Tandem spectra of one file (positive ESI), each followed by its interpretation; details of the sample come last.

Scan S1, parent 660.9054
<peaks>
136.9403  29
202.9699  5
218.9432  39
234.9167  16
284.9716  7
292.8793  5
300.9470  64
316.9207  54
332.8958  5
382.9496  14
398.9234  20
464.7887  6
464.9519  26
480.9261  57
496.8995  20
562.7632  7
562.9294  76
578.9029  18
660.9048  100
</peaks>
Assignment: Likely inorganic or metal-containing ion. (p = 0.80). Eluted at 0.4 min.

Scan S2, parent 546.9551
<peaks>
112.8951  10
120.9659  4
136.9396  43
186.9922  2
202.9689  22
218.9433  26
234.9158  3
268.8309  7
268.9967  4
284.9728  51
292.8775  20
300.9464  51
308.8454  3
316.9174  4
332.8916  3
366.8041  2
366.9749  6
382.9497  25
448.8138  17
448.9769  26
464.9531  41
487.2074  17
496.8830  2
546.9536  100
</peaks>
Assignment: Likely inorganic or metal-containing ion. (p = 0.80). Eluted at 0.4 min.

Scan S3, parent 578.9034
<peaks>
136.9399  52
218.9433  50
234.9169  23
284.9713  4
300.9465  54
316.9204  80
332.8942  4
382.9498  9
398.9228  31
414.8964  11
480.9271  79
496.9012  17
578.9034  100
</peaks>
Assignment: Likely inorganic or metal-containing ion. (p = 0.80). Eluted at 0.4 min.

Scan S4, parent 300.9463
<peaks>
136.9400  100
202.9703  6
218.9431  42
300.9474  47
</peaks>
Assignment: Likely inorganic or metal-containing ion. (p = 0.80). Eluted at 0.4 min.

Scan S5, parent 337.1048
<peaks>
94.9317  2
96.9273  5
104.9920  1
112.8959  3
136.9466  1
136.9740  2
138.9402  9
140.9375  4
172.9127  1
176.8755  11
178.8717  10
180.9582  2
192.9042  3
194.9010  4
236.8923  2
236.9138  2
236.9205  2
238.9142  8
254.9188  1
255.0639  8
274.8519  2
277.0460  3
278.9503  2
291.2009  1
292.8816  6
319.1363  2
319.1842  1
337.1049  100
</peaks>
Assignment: Ion formula probably C18H18NaO5+. Another ion of the same compound would help confirm this. Eluted at 0.4 min.

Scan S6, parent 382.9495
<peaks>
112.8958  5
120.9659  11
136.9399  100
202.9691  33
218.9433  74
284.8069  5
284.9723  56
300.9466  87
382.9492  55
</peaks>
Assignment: Likely inorganic or metal-containing ion. (p = 0.80). Eluted at 0.4 min.

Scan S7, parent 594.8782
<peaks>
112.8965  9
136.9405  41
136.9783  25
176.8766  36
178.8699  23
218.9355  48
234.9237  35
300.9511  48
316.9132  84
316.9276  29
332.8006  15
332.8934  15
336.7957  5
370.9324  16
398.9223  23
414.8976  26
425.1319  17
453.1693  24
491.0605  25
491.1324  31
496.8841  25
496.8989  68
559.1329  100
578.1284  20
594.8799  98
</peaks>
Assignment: Likely inorganic or metal-containing ion. (p = 0.65). Eluted at 0.5 min.

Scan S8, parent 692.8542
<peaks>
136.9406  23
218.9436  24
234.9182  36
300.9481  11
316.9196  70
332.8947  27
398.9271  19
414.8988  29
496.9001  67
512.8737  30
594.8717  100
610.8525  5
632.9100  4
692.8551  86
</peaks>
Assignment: Likely inorganic or metal-containing ion. (p = 0.80). Eluted at 0.4 min.

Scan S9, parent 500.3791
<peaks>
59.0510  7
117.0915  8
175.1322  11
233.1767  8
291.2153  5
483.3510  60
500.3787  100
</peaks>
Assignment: Ion formula C24H54NO9+; adduct and structure open. A better scan would help confirm this. Eluted at 0.5 min.

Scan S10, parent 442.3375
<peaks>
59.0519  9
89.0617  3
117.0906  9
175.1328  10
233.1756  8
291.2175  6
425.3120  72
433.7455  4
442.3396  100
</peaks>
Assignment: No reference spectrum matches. No confident formula. Mass differences fit NH3 to 425.3120. Eluted at 0.5 min.

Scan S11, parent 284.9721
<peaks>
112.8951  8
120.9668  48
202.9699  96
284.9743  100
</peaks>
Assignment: Likely inorganic or metal-containing ion. (p = 0.80). Eluted at 0.4 min.

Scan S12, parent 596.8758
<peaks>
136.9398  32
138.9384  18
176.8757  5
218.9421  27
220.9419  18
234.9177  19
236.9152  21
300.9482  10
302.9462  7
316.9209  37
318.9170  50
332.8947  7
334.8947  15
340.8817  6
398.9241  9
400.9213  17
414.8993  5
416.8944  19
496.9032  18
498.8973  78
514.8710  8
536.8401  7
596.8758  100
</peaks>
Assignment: Likely inorganic or metal-containing ion. (p = 0.80). Eluted at 0.4 min.

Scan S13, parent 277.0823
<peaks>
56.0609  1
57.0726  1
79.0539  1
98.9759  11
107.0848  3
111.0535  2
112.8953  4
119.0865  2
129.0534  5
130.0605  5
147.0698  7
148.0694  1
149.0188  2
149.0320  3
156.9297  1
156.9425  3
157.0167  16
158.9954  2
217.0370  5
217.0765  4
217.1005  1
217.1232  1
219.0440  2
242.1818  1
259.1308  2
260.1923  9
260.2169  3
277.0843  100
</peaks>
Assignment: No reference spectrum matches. No confident formula. By mass alone: 119.0865 C9H11+, 79.0539 C6H7+. Eluted at 0.5 min.

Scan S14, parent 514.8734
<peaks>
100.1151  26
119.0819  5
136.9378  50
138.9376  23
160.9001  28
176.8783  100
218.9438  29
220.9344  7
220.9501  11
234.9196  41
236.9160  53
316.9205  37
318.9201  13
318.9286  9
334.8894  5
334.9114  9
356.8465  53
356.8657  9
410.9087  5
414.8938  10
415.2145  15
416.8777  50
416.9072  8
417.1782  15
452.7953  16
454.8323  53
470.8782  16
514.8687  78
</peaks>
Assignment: Likely inorganic or metal-containing ion. (p = 0.80). Eluted at 0.5 min.

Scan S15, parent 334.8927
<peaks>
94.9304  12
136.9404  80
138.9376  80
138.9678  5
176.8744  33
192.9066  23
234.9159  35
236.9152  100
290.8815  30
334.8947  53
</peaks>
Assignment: Likely inorganic or metal-containing ion. (p = 0.80). Eluted at 0.4 min.

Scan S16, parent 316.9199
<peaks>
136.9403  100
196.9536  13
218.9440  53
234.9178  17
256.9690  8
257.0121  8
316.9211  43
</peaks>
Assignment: Reads as salt cluster ion (C4H9O8PNaK2+). (p = 0.97). Eluted at 0.5 min.

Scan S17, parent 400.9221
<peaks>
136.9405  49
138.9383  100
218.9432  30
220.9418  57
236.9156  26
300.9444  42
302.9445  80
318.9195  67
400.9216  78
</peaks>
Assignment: Likely inorganic or metal-containing ion. (p = 0.80). Eluted at 0.4 min.

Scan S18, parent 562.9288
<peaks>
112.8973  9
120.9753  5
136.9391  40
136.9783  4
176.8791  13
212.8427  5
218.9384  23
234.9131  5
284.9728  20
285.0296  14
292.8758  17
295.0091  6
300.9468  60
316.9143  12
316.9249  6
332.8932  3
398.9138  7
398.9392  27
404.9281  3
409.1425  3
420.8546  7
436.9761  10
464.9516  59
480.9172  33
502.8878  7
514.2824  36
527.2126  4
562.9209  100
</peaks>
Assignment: Likely inorganic or metal-containing ion. (p = 0.65). Eluted at 0.5 min.

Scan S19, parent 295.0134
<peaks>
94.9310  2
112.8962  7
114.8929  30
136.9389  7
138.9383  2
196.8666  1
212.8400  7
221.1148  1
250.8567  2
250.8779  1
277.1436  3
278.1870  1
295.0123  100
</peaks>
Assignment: Likely inorganic or metal-containing ion. (p = 0.80). Eluted at 0.4 min.

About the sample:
Organism: Rattus norvegicus
Study design: Plasma metabolomics of rats selected for high or low response to training (HRT, LRT) or high or low intrinsic running capacity (HCR, LCR). Aged rats were trained or left untrained, and young, mature and old animals were compared.
This injection: material: plasma; method: RP LC-QTOF; sex: Female; strain: low responder to training (LRT); treatment: untrained control; time: 106 week of age
Dataset: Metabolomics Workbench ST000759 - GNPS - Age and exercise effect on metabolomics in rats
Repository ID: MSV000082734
